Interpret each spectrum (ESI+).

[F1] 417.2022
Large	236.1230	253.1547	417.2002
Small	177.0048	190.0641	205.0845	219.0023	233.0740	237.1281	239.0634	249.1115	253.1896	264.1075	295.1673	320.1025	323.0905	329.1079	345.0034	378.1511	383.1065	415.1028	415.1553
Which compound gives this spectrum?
Formula candidates: C22H29N2O6+ (score 0.25, explains 72%). RT 2.5 min.

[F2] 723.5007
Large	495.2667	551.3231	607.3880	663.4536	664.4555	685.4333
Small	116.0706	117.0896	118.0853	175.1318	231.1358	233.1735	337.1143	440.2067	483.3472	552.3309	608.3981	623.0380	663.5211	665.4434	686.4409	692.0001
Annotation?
Fragments with one fitting formula: 118.0853 C5H12NO2+, 116.0706 C5H10NO2+. RT 6.3 min.

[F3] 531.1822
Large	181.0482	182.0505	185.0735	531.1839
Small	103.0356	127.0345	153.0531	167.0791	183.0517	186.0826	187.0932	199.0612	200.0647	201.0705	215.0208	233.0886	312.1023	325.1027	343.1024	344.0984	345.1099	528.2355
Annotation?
Ion formula C25H32NaO11+; adduct and structure open. This ion alone may not settle the call. RT 2.9 min.

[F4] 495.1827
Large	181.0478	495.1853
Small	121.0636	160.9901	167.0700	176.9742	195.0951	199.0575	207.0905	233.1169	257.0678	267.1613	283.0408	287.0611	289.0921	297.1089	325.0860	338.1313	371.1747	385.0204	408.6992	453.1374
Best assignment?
Formula candidates: C19H31N2O13+ (score 0.10, explains 88%). RT 2.7 min.

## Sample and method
Sample origin: Homo sapiens
Mass spectrometer: maXis
Study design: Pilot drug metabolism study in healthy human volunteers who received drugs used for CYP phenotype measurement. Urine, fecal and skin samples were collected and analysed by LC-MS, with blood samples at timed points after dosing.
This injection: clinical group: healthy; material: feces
Dataset: DrugMetabolism
